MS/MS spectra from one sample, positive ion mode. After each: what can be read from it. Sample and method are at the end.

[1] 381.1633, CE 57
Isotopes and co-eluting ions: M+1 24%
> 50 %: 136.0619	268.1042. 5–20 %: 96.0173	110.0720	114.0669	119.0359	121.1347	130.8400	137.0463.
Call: Low-mass fragments fit 137.0463 C5H5N4O+, 136.0619 C5H6N5+, 119.0359 C5H3N4+, 114.0669 C4H8N3O+, 110.0720 C5H8N3+. Eluted at 104 s.

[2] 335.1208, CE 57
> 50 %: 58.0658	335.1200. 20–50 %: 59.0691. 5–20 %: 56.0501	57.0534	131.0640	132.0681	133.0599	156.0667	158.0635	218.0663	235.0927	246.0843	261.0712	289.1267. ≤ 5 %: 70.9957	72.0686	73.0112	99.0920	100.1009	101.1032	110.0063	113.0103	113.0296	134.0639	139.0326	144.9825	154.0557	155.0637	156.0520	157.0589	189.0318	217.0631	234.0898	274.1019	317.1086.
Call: Low-mass fragments fit 58.0658 C3H8N+, 56.0501 C3H6N+. Eluted at 105 s.

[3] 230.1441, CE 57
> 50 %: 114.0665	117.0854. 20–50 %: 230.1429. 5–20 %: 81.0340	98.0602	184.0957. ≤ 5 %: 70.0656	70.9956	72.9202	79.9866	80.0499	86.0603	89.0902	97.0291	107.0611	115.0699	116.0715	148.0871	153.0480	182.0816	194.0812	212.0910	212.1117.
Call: Not annotated. Eluted at 105 s.

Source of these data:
Instrument: Thermo Q Exactive HF hybrid Orbitrap
Medium: Brain Heart Infusion
Material: bacterial growth medium
Run type: medium control
Dose: 20 µM
Treatment: Nizatidine
Project: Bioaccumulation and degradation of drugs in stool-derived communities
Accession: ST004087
